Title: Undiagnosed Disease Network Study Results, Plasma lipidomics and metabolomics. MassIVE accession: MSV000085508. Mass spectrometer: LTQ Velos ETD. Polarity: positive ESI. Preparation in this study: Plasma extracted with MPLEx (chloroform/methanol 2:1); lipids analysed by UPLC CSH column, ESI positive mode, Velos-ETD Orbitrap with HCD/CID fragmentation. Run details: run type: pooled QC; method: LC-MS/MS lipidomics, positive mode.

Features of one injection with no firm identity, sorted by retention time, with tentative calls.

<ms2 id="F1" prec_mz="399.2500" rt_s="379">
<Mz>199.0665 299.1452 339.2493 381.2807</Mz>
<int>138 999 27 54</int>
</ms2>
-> The ion is C18H40O7P+. This scan alone may not settle the call. Some main peaks are unassigned, so the spectrum may be mixed.

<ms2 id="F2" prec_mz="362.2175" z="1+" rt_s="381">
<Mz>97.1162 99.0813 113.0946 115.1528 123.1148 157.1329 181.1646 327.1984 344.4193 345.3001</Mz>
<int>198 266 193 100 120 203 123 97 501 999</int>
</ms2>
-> The ion is C17H32NO7+. This scan alone may not settle the call.

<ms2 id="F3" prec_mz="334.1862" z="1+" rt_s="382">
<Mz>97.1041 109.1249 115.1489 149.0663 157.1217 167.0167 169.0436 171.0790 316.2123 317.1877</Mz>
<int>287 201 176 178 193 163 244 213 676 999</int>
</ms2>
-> The ion is C15H28NO7+. This scan alone may not settle the call.

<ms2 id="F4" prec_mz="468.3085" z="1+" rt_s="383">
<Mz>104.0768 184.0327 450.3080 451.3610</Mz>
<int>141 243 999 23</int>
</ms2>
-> Tentative composition C22H47NO7P+. This scan alone may not settle the call. Some main peaks are unassigned, so the spectrum may be mixed.

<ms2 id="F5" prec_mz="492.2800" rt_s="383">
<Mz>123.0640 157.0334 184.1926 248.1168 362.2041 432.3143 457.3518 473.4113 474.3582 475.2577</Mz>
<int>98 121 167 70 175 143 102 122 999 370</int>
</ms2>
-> The ion is C23H42NO10+. This scan alone may not settle the call.

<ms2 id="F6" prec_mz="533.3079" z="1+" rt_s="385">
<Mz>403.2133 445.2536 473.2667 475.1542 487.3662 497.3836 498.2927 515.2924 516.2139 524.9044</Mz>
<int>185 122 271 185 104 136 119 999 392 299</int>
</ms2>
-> Tentative composition C28H46NaO8+.

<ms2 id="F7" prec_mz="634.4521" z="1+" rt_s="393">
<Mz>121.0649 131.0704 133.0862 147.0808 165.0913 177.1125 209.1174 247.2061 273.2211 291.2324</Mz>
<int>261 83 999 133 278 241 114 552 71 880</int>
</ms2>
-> Tentatively Nonoxynol-9, CCCCCCCCCc1ccc(OCCOCCOCCOCCOCCOCCOCCOCCOCCO)cc1 (C33H60O10, [M+NH4]+).
Candidates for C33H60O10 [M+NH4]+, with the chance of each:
Nonoxynol-9, CCCCCCCCCc1ccc(OCCOCCOCCOCCOCCOCCOCCOCCOCCO)cc1 52%
CCC(C)CCC(CC)c1ccc(OCCOCCOCCOCCOCCOCCOCCOCCOCCO)cc1 7%
CCC(C)CC(C)(CC)c1ccc(OCCOCCOCCOCCOCCOCCOCCOCCOCCO)cc1 6%
CCCCCCC(C)(C)c1ccc(OCCOCCOCCOCCOCCOCCOCCOCCOCCO)cc1 5%
other 30%
Annotated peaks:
121.0649 C8H9O+
131.0704 C6H11O3+
133.0862 C6H13O3+
147.0808 C10H11O+
165.0913 C10H13O2+
177.1125 C8H17O4+
209.1174 C12H17O3+
247.2061 C17H27O+
273.2211 C19H29O+
291.2324 C19H31O2+

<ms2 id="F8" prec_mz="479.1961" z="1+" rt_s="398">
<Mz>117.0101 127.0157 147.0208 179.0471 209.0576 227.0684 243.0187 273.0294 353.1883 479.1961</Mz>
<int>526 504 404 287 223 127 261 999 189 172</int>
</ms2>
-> Ion C21H37O8P2+, likely [M+H]+ of C21H36O8P2; structure open.
Candidates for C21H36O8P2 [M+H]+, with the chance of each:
COP(=O)(OC)OCC1(CO)COP(Oc2ccc(C(C)(C)C)cc2C(C)(C)C)OC1 (in silico) 13%
other 87%
Annotated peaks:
127.0157 C2H8O4P+
147.0208 C5H8O3P+
179.0471 C6H12O4P+
209.0576 C7H14O5P+
243.0187 C6H13O6P2+
273.0294 C7H15O7P2+
353.1883 C19H30O4P+ (loss of C2H7O4P)
479.1961 C21H37O8P2+ (precursor)

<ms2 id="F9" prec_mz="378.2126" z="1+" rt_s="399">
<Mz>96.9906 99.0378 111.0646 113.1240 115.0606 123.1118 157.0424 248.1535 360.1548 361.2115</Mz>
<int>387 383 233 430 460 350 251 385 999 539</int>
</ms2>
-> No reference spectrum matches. Formula: undetermined.

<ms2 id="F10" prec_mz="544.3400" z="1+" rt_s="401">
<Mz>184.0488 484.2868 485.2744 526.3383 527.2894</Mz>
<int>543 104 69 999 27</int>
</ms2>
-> The ion is C28H51NO7P+. This scan alone may not settle the call. Some main peaks are unassigned, so the spectrum may be mixed.

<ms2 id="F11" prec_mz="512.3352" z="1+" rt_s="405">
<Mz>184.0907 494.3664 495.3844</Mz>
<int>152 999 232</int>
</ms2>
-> Tentative composition C24H51NO8P+. This scan alone may not settle the call. Some main peaks are unassigned, so the spectrum may be mixed.

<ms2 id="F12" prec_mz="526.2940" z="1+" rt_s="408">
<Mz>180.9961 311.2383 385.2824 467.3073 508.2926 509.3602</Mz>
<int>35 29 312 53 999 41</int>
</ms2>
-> Tentative composition C30H36N7O2+. This scan alone may not settle the call.

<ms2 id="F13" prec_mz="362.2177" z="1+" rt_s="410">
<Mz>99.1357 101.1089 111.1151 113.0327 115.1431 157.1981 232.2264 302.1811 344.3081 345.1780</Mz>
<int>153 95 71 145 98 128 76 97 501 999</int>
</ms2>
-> The ion is C17H32NO7+. This scan alone may not settle the call.

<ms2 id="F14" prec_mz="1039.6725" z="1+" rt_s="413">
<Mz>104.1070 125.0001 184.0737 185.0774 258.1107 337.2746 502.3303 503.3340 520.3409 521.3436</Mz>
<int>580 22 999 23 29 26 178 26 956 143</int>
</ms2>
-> Tentative composition C52H101N2O14P2+.
Annotated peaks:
104.1070 C5H14NO+
184.0737 C5H15NO4P+

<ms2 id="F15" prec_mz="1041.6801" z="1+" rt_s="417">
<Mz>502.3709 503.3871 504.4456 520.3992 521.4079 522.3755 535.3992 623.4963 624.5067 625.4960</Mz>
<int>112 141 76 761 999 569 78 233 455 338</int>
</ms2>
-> Tentative composition C52H101N2O14P2+. What was isolated is the M+2 isotope of that ion.

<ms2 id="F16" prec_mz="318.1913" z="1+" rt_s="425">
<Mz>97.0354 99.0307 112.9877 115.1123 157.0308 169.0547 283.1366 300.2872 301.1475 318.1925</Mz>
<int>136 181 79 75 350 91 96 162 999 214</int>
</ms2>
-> The ion is C15H28NO6+. This scan alone may not settle the call. Some main peaks are unassigned, so the spectrum may be mixed.

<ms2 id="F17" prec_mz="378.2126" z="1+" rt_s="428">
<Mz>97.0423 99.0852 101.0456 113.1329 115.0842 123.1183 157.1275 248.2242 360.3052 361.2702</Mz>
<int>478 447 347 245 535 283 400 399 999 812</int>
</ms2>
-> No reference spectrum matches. Formula: undetermined. Small ions: 113.1329 C8H17+.

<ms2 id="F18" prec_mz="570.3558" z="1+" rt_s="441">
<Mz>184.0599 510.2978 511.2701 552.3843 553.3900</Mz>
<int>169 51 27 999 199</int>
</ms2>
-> Tentative composition C30H53NO7P+. This scan alone may not settle the call. Some main peaks are unassigned, so the spectrum may be mixed.

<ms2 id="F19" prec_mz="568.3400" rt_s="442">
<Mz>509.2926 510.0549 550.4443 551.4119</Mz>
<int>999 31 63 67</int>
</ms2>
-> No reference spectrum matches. Candidate ion formulas, none certain: C30H51NO7P+ (52% of fragment height).

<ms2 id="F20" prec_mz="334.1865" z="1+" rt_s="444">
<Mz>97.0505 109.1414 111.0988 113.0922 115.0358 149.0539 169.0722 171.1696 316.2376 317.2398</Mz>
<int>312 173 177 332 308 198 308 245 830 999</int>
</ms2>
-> Tentative composition C15H28NO7+. This scan alone may not settle the call.

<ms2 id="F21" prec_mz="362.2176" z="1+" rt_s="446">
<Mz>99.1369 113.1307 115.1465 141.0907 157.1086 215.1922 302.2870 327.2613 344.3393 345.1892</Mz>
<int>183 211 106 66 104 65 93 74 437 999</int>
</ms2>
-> The ion is C17H32NO7+. This scan alone may not settle the call.

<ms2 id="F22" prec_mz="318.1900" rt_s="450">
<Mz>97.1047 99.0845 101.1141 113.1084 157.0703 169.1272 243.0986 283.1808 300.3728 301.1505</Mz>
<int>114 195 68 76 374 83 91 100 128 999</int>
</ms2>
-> The ion is C15H28NO6+. This scan alone may not settle the call.

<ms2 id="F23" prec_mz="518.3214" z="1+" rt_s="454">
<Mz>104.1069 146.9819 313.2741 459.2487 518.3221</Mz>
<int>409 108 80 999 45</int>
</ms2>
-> Likely the lipid LPC 16:0 (C24H50NO7P, [M+Na]+).
Annotated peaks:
104.1069 C5H14NO+
146.9819 C2H5NaO4P+
313.2741 C19H37O3+
459.2487 C21H41NaO7P+ (loss of C3H9N)
518.3221 C24H50NNaO7P+ (precursor)

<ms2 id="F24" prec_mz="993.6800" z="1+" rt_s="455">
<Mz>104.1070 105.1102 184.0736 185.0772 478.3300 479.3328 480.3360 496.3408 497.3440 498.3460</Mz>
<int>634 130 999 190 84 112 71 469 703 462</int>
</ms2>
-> Tentative composition C48H101N2O14P2+. What was isolated is the M+2 isotope of that ion.

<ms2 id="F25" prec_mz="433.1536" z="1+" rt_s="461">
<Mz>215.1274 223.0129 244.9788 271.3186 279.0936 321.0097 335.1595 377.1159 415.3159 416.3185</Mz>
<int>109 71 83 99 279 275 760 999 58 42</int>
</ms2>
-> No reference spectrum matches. Candidate ion formulas, none certain: C20H25N4O5S+ (63% of fragment height).

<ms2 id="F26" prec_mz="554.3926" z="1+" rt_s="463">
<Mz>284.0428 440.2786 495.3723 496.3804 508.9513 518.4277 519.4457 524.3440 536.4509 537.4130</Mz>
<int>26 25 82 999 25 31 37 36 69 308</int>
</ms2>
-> Tentative composition C26H57N3O7P+. This scan alone may not settle the call.

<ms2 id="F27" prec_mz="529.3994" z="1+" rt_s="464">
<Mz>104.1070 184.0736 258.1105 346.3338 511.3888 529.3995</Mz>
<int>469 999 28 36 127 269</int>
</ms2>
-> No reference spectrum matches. Candidate ion formulas, none certain: C32H53N2O4+ (90% of fragment height); C25H58N2O7P+ (100% of fragment height). If right, neutral C32H52N2O4, [M+H]+. Under C32H53N2O4+: assigned ions: 511.3888 C32H51N2O3+, 104.1070 C5H14NO+. Precursor loses H2O to 511.3888.

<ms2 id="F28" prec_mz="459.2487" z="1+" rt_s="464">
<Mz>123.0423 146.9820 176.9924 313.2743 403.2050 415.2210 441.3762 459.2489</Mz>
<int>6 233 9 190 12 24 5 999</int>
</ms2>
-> [M+Na]+ of C21H41O7P; a weak lead is C=COP(=O)(O)OCC(O)COC(=O)CCCCCCCCCCCCCCC or something close to it.
Candidates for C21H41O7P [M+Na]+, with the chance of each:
C=COP(=O)(O)OCC(O)COC(=O)CCCCCCCCCCCCCCC 25%
CCCCCCCCCCCCCCCC(=O)OCC(O)COP1(=O)OCCO1 (in silico) 10%
other 65%
Annotated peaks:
146.9820 C2H5NaO4P+
313.2743 C19H37O3+ (loss of C2H4NaO4P)
415.2210 C19H37NaO6P+ (loss of C2H4O)
459.2489 C21H41NaO7P+ (precursor)

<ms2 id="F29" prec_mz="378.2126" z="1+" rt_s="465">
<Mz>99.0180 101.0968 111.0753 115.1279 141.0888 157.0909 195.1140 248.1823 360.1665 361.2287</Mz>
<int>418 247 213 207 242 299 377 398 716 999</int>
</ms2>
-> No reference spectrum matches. Formula: undetermined. Small ions: 101.0968 C6H13O+.

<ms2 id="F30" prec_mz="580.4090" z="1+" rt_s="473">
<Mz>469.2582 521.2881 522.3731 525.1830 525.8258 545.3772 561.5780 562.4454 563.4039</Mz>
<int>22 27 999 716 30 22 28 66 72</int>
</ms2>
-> Tentative composition C28H59N3O7P+. This scan alone may not settle the call.

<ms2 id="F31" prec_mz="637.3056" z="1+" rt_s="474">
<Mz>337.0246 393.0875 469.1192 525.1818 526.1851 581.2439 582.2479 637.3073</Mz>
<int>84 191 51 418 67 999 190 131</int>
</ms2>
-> Tentative composition C33H51O8P2+.
Candidates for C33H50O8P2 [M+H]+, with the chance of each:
CC(C)(C)c1ccc(OP2(=O)OCC3(CO2)COP(=O)(Oc2ccc(C(C)(C)C)cc2C(C)(C)C)OC3)c(C(C)(C)C)c1 47%
other 53%
Annotated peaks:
393.0875 C15H23O8P2+
469.1192 C21H27O8P2+ (loss of C12H24)
525.1818 C25H35O8P2+ (loss of C8H16)
581.2439 C29H43O8P2+ (loss of C4H8)
637.3073 C33H51O8P2+ (precursor)

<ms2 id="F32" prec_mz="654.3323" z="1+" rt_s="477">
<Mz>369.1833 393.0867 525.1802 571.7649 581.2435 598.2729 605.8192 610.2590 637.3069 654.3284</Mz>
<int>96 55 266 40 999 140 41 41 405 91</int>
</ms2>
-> Tentative composition C33H54NO8P2+.
Candidates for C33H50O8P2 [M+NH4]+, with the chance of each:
CC(C)(C)c1ccc(OP2(=O)OCC3(CO2)COP(=O)(Oc2ccc(C(C)(C)C)cc2C(C)(C)C)OC3)c(C(C)(C)C)c1 33%
other 67%
Annotated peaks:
369.1833 C19H30O5P+
393.0867 C15H23O8P2+
525.1802 C25H35O8P2+ (loss of C8H19N)
581.2435 C29H43O8P2+ (loss of C4H11N)
637.3069 C33H51O8P2+ (loss of NH3)
654.3284 C33H54NO8P2+ (precursor)

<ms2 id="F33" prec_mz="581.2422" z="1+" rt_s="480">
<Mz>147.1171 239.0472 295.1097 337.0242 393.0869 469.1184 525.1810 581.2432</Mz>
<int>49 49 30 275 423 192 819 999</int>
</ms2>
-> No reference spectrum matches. Candidate ion formulas, none certain: C29H43O8P2+ (100% of fragment height); C23H42NaO15+ (100% of fragment height). Precursor loses C4H8 to 525.1810. Small ions: 147.1171 C11H15+.

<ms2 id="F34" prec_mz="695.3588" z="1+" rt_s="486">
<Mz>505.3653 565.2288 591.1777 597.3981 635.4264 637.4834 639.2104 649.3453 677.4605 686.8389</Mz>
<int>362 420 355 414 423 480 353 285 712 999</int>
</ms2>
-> Tentative composition C35H57N2O8P2+. This ion alone may not settle the call.
